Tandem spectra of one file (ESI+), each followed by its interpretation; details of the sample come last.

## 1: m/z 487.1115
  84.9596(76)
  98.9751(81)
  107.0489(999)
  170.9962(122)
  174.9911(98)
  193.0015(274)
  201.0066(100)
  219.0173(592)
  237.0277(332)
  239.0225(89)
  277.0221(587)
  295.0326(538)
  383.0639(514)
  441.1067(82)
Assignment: Small ions: 107.0489 C7H7O+. Candidate ion formulas, none certain: C17H29O12P2+, score 0.22. Retention 89 s.

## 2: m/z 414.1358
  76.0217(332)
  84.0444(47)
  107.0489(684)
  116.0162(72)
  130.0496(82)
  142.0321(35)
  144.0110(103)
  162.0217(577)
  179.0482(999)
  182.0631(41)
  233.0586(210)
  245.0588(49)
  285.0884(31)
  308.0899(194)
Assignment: Small ions: 130.0496 C5H8NO3+, 107.0489 C7H7O+. Candidate ion formulas, none certain: C22H24NO5S+, score 0.28. Retention 97 s.

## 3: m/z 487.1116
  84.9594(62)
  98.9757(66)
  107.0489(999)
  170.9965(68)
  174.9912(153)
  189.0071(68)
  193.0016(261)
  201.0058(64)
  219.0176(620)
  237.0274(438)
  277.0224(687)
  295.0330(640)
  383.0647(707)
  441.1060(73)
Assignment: Small ions: 107.0489 C7H7O+. Candidate ion formulas, none certain: C18H23N4O10S+, score 0.13. Retention 100 s.

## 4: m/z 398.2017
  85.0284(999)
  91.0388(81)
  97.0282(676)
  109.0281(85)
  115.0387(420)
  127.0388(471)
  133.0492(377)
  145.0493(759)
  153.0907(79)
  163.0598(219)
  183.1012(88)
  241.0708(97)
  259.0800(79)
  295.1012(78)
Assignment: Peaks explained: 145.0493 C6H9O4+, 97.0282 C5H5O2+, 85.0284 C4H5O2+. [M+NH4]+ of C16H28O10; a weak lead is C=C(C)CCOC1OC(COC2OCC(O)C(O)C2O)C(O)C(O)C1O or something close to it. Likely class: Fatty Acyls. Retention 101 s.
Chance of each structure for C16H28O10 [M+NH4]+: C=C(C)CCOC1OC(COC2OCC(O)C(O)C2O)C(O)C(O)C1O, p=0.08; C=C(C)CCOC1OC(COC2OC(CO)C(O)C2O)C(O)C(O)C1O, p=0.05; CCC=CCOC1OC(COC2OCC(O)C(O)C2O)C(O)C(O)C1O, p=0.05; other, p=0.82

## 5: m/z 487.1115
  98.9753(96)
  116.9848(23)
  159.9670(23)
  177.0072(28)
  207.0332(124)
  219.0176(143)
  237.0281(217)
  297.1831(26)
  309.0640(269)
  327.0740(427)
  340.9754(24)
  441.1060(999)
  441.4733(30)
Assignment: Reads as metal adduct ion. Retention 110 s.

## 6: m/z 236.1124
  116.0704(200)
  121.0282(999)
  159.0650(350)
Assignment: Main product ions: 159.0650 C7H11O4+, 121.0282 C7H5O2+. [M+NH4]+ of C9H14O6, probably triacetin, CC(=O)OCC(COC(C)=O)OC(C)=O. Retention 122 s.
Chance of each structure for C9H14O6 [M+NH4]+: triacetin, CC(=O)OCC(COC(C)=O)OC(C)=O, p=0.86; 1,1-diacetyloxypropan-2-yl acetate, CC(=O)OC(C)C(OC(C)=O)OC(C)=O, p=0.03; other, p=0.11

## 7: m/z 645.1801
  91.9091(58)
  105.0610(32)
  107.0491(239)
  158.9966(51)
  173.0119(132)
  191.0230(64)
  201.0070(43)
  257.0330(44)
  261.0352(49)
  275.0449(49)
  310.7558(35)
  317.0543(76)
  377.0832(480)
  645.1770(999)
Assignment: Assigned ions: 377.0832 C16H18NaO9+, 107.0491 C7H7O+. Best ion formula, uncertain: C29H34NaO15+. Retention 125 s.

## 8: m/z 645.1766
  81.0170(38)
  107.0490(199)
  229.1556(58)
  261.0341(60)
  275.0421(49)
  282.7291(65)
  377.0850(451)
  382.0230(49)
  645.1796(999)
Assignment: Fragments: 229.1556 C14H22NaO+, 107.0490 C7H7O+. Best ion formula, uncertain: C29H34NaO15+. Retention 127 s.

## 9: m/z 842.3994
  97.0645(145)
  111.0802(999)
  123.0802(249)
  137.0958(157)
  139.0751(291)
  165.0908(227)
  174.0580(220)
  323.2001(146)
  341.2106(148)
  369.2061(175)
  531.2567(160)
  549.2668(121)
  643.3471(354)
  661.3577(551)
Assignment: Small ions: 137.0958 C9H13O+, 123.0802 C8H11O+, 111.0802 C7H11O+, 97.0645 C6H9O+. Retention 159 s.

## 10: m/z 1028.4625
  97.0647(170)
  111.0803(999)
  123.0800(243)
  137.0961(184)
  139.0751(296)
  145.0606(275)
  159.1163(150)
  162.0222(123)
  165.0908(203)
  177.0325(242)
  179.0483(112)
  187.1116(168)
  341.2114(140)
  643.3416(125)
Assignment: Small ions: 159.1163 C12H15+, 145.0606 C5H9N2O3+, 137.0961 C9H13O+, 111.0803 C7H11O+, 97.0647 C6H9O+. Retention 163 s.

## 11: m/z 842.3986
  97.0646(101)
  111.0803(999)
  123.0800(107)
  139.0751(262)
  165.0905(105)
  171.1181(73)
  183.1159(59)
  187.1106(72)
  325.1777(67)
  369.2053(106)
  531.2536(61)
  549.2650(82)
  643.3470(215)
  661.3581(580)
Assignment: Small ions: 111.0803 C7H11O+, 97.0646 C6H9O+. Retention 164 s.

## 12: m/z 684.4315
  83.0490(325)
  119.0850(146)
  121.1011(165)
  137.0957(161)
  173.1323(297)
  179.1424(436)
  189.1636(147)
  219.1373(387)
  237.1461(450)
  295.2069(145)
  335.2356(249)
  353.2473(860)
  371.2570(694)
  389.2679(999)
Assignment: Fragments: 389.2679 C24H37O4+, 371.2570 C24H35O3+, 353.2473 C24H33O2+. C36H62NO11+; most likely C36H58O11 as [M+NH4]+. No structure assigned. Retention 164 s.

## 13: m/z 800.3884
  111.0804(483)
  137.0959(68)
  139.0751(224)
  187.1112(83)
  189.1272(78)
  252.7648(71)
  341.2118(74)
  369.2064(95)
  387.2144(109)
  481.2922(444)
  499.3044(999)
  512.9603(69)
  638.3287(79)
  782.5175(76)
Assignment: Assigned ions: 499.3044 C30H43O6+, 481.2922 C30H41O5+, 139.0751 C8H11O2+, 111.0804 C7H11O+. Best ion formula, uncertain: C39H62NO14S+. Retention 168 s.

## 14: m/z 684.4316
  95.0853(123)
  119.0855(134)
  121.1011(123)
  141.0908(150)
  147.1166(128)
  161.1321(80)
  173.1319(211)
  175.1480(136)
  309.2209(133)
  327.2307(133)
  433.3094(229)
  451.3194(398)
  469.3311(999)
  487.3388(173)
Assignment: Fragments: 487.3388 C30H47O5+, 173.1319 C13H17+. C36H62NO11+; most likely C36H58O11 as [M+NH4]+. No structure assigned. Much of the strong signal is not assigned to this ion. Retention 176 s.

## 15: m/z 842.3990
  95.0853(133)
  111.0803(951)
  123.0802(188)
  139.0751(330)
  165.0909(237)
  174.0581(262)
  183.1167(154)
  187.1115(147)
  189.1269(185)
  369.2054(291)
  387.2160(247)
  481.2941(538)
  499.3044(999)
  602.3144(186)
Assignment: Fragment formulas: 499.3044 C30H43O6+, 481.2941 C30H41O5+, 369.2054 C23H29O4+, 174.0581 C7H12NO2S+, 139.0751 C8H11O2+, 111.0803 C7H11O+. Best ion formula, uncertain: C41H64NO15S+. Retention 179 s.

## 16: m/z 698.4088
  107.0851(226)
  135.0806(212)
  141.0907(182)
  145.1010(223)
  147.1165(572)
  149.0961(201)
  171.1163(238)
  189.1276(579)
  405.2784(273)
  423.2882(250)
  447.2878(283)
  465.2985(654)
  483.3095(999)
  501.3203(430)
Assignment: Fragment formulas: 189.1276 C13H17O+, 147.1165 C11H15+. The ion is C36H60NO12+. Retention 198 s.

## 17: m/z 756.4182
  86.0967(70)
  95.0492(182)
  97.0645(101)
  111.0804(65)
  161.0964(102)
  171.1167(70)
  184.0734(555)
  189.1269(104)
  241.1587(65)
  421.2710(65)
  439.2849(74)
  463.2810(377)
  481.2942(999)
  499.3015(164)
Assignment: Small ions: 171.1167 C13H15+, 111.0804 C7H11O+, 97.0645 C6H9O+, 95.0492 C6H7O+, 86.0967 C5H12N+. Retention 202 s.

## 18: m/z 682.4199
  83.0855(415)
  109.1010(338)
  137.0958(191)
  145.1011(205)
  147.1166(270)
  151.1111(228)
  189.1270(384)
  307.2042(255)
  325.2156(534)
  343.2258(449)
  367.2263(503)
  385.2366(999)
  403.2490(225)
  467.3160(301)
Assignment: Small ions: 147.1166 C11H15+, 145.1011 C11H13+, 137.0958 C9H13O+, 109.1010 C8H13+, 83.0855 C6H11+. Retention 202 s.

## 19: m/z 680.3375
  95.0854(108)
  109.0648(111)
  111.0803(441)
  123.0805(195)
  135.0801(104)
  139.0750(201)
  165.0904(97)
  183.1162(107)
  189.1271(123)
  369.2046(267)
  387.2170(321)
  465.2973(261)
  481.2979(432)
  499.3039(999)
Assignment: Small ions: 135.0801 C9H11O+, 123.0805 C8H11O+, 111.0803 C7H11O+, 109.0648 C7H9O+, 95.0854 C7H11+. Retention 204 s.

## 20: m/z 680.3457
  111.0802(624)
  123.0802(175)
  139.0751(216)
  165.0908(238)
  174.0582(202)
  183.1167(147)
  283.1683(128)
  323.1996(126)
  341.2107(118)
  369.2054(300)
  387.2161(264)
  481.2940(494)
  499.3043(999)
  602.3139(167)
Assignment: Small ions: 123.0802 C8H11O+, 111.0802 C7H11O+. Candidate ion formulas, none certain: C35H54NO10S+, score 0.10. Retention 205 s.

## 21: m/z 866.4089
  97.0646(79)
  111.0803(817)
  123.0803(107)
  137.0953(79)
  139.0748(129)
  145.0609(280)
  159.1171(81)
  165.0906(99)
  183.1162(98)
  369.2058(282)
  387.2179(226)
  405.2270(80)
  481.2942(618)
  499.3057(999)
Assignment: Main product ions: 145.0609 C5H9N2O3+, 111.0803 C7H11O+. Best ion formula, uncertain: C42H64N3O14S+. Retention 207 s.
Chance of each structure for C42H63N3O14S [M+H]+: CC(=O)OC(C)(C)C(CC(=O)C(C)(O)C1C(O)CC2(C)C3CC=C4C(CC(O)C(=O)C4(C)C)C3(C)C(=O)CC12C)SCC(NC(=O)CCC(N)C(=O)O)C(=O)NCC(=O)O (in silico), p=0.15; other, p=0.85

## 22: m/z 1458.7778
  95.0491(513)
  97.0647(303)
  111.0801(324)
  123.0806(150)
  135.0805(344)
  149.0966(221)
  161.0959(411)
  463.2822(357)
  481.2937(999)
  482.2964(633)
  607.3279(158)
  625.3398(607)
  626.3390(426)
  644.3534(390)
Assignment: [2M+NH4]+ of C38H56O13; a weak lead is Cucurbitacin B 2-O-beta-D-glucoside, CC(=O)OC(C)(C)C=CC(=O)C(C)(O)C1C(O)CC2(C)C3CC=C4C(CC(OC5OC(CO)C(O)C(O)C5O)C(=O)C4(C)C)C3(C)C(=O)CC12C or something close to it. Likely class: Steroids and steroid derivatives. Another ion of the same compound would help confirm this. Retention 209 s.

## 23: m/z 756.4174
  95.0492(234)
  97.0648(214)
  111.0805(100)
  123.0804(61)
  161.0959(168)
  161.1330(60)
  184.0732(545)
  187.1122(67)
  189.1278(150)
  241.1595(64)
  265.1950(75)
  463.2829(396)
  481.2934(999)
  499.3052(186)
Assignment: Small ions: 123.0804 C8H11O+, 111.0805 C7H11O+, 97.0648 C6H9O+, 95.0492 C6H7O+. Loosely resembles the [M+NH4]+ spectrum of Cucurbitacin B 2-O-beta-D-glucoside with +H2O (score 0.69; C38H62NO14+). Retention 211 s.

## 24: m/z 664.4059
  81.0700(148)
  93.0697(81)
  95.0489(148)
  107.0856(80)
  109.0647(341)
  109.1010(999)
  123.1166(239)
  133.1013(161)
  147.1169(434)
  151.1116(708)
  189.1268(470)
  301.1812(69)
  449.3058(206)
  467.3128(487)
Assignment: Fragment formulas: 467.3128 C30H43O4+, 151.1116 C10H15O+, 109.1010 C8H13+. C36H58NO10+; most likely C36H54O10 as [M+NH4]+. No structure assigned. Retention 215 s.

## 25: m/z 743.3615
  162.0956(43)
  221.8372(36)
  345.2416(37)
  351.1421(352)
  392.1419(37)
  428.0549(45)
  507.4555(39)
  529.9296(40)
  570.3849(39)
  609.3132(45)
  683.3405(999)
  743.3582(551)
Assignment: Precursor loses C2H4O2 to 683.3405. Likely Cucurbitacin B 2-O-beta-D-glucoside, CC(=O)OC(C)(C)C=CC(=O)C(C)(O)C1C(O)CC2(C)C3CC=C4C(CC(OC5OC(CO)C(O)C(O)C5O)C(=O)C4(C)C)C3(C)C(=O)CC12C or a close isomer (C38H56O13, [M+Na]+). Likely class: Steroids and steroid derivatives. Retention 217 s.
Chance of each structure for C38H56O13 [M+Na]+: Cucurbitacin B 2-O-beta-D-glucoside, CC(=O)OC(C)(C)C=CC(=O)C(C)(O)C1C(O)CC2(C)C3CC=C4C(CC(OC5OC(CO)C(O)C(O)C5O)C(=O)C4(C)C)C3(C)C(=O)CC12C, p=0.16; CC(=O)OC(C)(C)C=CC(=O)C(C)(O)C1C(OC2OC(CO)C(O)C(O)C2O)CC2(C)C3CC=C4C(CC(O)C(=O)C4(C)C)C3(C)C(=O)CC12C, p=0.04; other, p=0.80

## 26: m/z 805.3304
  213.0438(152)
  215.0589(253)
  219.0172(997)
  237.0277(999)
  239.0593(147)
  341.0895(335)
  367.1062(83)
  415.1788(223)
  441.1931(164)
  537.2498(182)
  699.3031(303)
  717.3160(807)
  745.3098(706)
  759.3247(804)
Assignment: Precursor loses CH2O2 to 759.3247, C2H4O2 to 745.3098. Retention 221 s.

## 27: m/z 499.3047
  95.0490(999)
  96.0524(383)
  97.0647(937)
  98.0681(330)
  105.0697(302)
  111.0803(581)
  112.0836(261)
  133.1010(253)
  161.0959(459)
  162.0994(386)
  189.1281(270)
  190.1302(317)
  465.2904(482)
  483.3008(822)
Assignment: Main product ions: 161.0959 C11H13O+, 133.1010 C10H13+, 111.0803 C7H11O+, 105.0697 C8H9+, 97.0647 C6H9O+, 95.0490 C6H7O+. C30H43O6+; most likely C30H42O6 as [M+H]+. No structure assigned. Likely class: Steroids and steroid derivatives. Retention 222 s.
Chance of each structure for C30H42O6 [M+H]+: C=C(C)C=CC(=O)C(C)(O)C1C(O)CC2(C)C3CC=C4C(CC(O)C(=O)C4(C)C)C3(C)C(=O)CC12C, p=0.14; other, p=0.86

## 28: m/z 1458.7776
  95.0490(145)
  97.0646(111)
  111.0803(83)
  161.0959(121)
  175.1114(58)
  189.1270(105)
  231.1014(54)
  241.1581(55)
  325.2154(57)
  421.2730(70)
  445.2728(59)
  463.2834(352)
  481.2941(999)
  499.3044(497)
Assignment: [2M+NH4]+ of C38H56O13; a weak lead is Cucurbitacin B 2-O-beta-D-glucoside, CC(=O)OC(C)(C)C=CC(=O)C(C)(O)C1C(O)CC2(C)C3CC=C4C(CC(OC5OC(CO)C(O)C(O)C5O)C(=O)C4(C)C)C3(C)C(=O)CC12C or something close to it. Likely class: Steroids and steroid derivatives. Another ion of the same compound would help confirm this. Retention 222 s.

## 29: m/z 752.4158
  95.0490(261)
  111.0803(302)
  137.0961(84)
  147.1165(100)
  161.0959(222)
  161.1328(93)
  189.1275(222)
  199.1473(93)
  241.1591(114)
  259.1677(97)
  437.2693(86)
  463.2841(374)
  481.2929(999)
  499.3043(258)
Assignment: Fragments: 481.2929 C30H41O5+, 111.0803 C7H11O+. C39H62NO13+; most likely C39H58O13 as [M+NH4]+. No structure assigned. Likely class: Steroids and steroid derivatives. Retention 224 s.

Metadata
Source: Cucumis melo and Bacillus subtilis
MS platform: Q Exactive
Preparation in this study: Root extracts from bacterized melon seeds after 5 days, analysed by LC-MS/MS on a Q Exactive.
Setting: root position: mitad
Genotype: bmyA knockout
Material: seed root
Strain: FZB42
Time: 5 days
Study: Bacterized roots 3
Keywords: bacterial interactions
